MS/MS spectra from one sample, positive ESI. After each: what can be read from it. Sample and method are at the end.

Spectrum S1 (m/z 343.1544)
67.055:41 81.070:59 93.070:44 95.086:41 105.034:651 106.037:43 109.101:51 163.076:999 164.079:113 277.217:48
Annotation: Tentatively Di(propylene glycol) dibenzoate, CC(COCC(C)OC(=O)c1ccccc1)OC(=O)c1ccccc1 (C20H22O5, [M+H]+). Likely class: Benzene and substituted derivatives. tR 331 s.
Peaks: 163.076: C10H11O2+; 109.101: C8H13+; 105.034: C7H5O+; 95.086: C7H11+; 93.070: C7H9+; 81.070: C6H9+; 67.055: C5H7+
Ranked candidates for C20H22O5 [M+H]+: Di(propylene glycol) dibenzoate, CC(COCC(C)OC(=O)c1ccccc1)OC(=O)c1ccccc1: 0.58; 2-(2-benzoyloxypropoxy)propyl benzoate, CC(COC(=O)c1ccccc1)OCC(C)OC(=O)c1ccccc1: 0.11; 3-(3-benzoyloxypropoxy)propyl benzoate, O=C(OCCCOCCCOC(=O)c1ccccc1)c1ccccc1: 0.10; 2-(1-benzoyloxypropan-2-yloxy)propyl benzoate, CC(COC(=O)c1ccccc1)OC(C)COC(=O)c1ccccc1: 0.09; other: 0.12

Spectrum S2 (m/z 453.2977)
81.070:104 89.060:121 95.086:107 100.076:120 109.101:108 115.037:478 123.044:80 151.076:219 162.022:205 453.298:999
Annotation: Best ion formula, uncertain: C22H46O7P+. This ion alone may not settle the call. tR 329 s.
Peaks: 453.298: C22H46O7P+ precursor; 151.076: C9H11O2+; 123.044: C7H7O2+; 109.101: C8H13+; 95.086: C7H11+; 89.060: C4H9O2+; 81.070: C6H9+

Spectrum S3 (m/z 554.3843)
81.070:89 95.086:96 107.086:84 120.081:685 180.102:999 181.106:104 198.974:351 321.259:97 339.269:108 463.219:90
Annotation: Tentatively COC(=O)C(Cc1ccccc1)NC(=O)CCC(C)C1CCC2C3C(O)CC4CC(O)CCC4(C)C3CCC12C or a related isomer (C34H51NO5, [M+H]+). Likely class: Steroids and steroid derivatives. tR 329 s.
Peaks: 339.269: C24H35O+; 321.259: C24H33+; 180.102: C10H14NO2+; 120.081: C8H10N+; 107.086: C8H11+; 95.086: C7H11+; 81.070: C6H9+
Ranked candidates for C34H51NO5 [M+H]+: COC(=O)C(Cc1ccccc1)NC(=O)CCC(C)C1CCC2C3C(O)CC4CC(O)CCC4(C)C3CCC12C: 0.10; COC(=O)C(Cc1ccccc1)NC(=O)CCC(C)C1CCC2C3CC(O)C4CC(O)CCC4(C)C3CCC12C: 0.09; COC(=O)C(Cc1ccccc1)NC(=O)CCC(C)C1CCC2C3CCC4CC(O)CCC4(C)C3CC(O)C12C (in silico): 0.05; other: 0.76

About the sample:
Sample origin: Mus musculus
Mass spectrometer: Q Exactive
Method: C18 positive mode DDA Q Exactive
Material: feces
Study: Maternal Infant Mouse Antibiotics
